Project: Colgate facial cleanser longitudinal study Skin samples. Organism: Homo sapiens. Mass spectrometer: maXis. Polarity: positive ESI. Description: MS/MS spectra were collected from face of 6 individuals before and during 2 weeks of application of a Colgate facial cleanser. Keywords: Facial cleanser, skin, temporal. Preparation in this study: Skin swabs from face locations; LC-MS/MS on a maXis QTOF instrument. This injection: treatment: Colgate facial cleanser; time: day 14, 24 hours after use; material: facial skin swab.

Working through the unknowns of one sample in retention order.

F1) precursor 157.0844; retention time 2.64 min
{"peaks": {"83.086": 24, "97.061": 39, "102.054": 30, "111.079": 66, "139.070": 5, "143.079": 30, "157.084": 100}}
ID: Mass differences fit CH2O2 to 111.079. Fragments with one fitting formula: 102.054 C4H8NO2+. No confident formula. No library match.

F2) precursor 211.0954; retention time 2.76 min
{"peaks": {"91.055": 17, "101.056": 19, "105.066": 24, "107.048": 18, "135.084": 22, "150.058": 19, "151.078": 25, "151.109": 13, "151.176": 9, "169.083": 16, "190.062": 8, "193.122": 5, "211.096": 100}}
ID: Best ion formula, uncertain: C11H15O4+. This spectrum alone may not be enough to confirm it.

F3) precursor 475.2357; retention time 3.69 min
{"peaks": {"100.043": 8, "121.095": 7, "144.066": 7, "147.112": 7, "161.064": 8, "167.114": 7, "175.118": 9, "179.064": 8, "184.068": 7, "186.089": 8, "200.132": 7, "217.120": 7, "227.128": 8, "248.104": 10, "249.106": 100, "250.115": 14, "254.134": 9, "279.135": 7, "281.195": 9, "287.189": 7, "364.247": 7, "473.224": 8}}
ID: Fragments with one fitting formula: 147.112 C6H15N2O2+, 144.066 C6H10NO3+. No confident formula. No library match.

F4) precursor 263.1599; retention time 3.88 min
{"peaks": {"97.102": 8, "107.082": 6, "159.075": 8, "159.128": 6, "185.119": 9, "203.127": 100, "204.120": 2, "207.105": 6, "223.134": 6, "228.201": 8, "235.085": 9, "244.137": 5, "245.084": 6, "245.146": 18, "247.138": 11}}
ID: Tentative formulas, best first: C11H23N2O5+, score 0.60. If right, neutral C11H22N2O5, [M+H]+. Assuming C11H23N2O5+: main product ions: 203.127 C10H19O4+, 159.075 C6H11N2O3+, 107.082 C3H11N2O2+. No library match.

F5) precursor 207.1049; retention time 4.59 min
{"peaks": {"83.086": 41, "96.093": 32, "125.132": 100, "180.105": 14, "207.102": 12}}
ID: Best ion formula, uncertain: C9H19O3S+.
Fragment ions: 83.086: C6H11+ | 125.132: C9H17+

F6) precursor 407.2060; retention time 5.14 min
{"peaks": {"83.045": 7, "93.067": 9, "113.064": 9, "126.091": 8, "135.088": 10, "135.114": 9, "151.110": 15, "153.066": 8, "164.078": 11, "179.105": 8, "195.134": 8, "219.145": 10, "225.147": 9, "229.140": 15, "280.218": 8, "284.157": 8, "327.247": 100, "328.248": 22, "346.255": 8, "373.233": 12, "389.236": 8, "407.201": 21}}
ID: Composition C17H36NaO7S+; not identified further. A better scan would help confirm this. Some main peaks are unassigned, so the spectrum may be mixed.

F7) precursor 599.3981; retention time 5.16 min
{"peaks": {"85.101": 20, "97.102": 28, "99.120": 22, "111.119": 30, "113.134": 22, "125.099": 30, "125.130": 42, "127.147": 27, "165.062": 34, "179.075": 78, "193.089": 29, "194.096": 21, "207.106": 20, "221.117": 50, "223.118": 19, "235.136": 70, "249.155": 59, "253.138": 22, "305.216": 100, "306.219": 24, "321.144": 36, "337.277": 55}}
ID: Fragments with one fitting formula: 127.147 C9H19+, 97.102 C7H13+, 85.101 C6H13+. No confident formula. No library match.

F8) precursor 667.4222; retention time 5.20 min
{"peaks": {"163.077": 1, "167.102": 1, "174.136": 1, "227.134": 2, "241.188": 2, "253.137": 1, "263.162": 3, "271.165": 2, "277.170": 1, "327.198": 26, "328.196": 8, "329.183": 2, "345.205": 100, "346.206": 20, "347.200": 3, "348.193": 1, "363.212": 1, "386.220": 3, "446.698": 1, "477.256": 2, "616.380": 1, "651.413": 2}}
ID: Composition C32H68NaO8S2+; not identified further. Another ion of the same compound would help confirm this.

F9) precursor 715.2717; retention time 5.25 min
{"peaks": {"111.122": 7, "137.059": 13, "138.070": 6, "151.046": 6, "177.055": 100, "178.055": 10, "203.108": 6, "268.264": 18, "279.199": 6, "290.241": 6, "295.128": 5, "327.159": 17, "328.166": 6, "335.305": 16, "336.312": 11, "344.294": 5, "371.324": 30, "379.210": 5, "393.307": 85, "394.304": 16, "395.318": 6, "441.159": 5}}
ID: Composition C40H43O12+; not identified further. A better scan would help confirm this. Some main peaks are unassigned, so the spectrum may be mixed.

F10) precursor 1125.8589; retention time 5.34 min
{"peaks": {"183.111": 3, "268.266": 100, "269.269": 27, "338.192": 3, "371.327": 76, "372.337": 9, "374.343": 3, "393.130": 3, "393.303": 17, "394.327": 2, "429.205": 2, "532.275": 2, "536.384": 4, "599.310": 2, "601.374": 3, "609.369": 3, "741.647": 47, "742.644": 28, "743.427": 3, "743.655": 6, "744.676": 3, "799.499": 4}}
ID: Best ion formula, uncertain: C67H118N2O9P+.
Fragment ions: 371.327: C21H43N2O3+ | 799.499: C45H72N2O8P+

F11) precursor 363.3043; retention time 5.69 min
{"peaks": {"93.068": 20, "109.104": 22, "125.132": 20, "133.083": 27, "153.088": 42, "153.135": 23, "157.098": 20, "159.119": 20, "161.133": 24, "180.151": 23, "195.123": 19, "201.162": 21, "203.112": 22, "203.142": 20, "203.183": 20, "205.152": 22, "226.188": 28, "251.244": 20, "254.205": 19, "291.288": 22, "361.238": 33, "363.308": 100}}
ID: Fragments with one fitting formula: 161.133 C12H17+, 125.132 C9H17+. No confident formula. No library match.

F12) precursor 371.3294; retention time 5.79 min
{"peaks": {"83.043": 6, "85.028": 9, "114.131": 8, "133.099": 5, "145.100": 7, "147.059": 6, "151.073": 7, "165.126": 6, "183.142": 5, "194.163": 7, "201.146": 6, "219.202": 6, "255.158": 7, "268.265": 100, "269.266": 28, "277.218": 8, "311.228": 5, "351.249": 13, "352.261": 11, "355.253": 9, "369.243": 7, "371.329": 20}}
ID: Best ion formula, uncertain: C21H43N2O3+. A better scan would help confirm this.
Fragment ions: 85.028: C4H5O2+ | 145.100: C11H13+ | 165.126: C11H17O+ | 268.265: C17H34NO+ | 371.329: C21H43N2O3+ precursor

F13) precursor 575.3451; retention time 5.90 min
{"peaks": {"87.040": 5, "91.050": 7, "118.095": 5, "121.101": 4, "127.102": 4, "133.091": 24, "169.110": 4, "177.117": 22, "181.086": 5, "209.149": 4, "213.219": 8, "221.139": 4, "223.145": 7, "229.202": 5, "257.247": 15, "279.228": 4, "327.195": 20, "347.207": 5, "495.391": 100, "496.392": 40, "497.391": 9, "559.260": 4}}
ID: [M+H]+ of C26H54O11S; a weak lead is CCCCCCCCCCCCOCCOCCOCCOCCOCCOCCOCCOS(=O)(=O)O or something close to it. A better scan would help confirm this.
Possible structures for C26H54O11S [M+H]+ (probability): CCCCCCCCCCCCOCCOCCOCCOCCOCCOCCOCCOS(=O)(=O)O: 0.61 | none of these: 0.39
Fragment ions: 121.101: C9H13+ | 181.086: C10H13O3+ | 213.219: C14H29O+ | 221.139: C10H21O5+ | 257.247: C16H33O2+ | 495.391: C26H55O8+

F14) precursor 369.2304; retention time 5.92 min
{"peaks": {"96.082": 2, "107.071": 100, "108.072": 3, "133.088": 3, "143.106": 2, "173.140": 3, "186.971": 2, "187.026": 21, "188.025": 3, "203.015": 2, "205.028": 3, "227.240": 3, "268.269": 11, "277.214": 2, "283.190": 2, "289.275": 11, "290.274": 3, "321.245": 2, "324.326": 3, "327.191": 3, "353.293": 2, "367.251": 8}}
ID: Ion C17H37O6S+, likely [M+H]+ of C17H36O6S; structure open. Likely class: Organic sulfuric acids and derivatives.
Possible structures for C17H36O6S [M+H]+ (probability): 2-(2-tridecoxyethoxy)ethyl hydrogen sulfate, CCCCCCCCCCCCCOCCOCCOS(=O)(=O)O: 0.46 | 2-(2-tridecan-2-yloxyethoxy)ethyl hydrogen sulfate, CCCCCCCCCCCC(C)OCCOCCOS(=O)(=O)O: 0.12 | none of these: 0.42
Fragment ions: 107.071: C4H11O3+ | 187.026: C4H11O6S+ | 289.275: C17H37O3+

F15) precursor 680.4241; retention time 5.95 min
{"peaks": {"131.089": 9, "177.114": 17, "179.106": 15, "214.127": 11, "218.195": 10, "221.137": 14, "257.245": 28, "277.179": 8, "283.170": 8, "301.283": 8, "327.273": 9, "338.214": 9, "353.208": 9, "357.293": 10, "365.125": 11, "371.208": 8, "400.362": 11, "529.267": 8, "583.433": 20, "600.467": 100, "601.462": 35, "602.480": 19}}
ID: Best ion formula, uncertain: C30H66NO13S+. Another ion of the same compound would help confirm this.
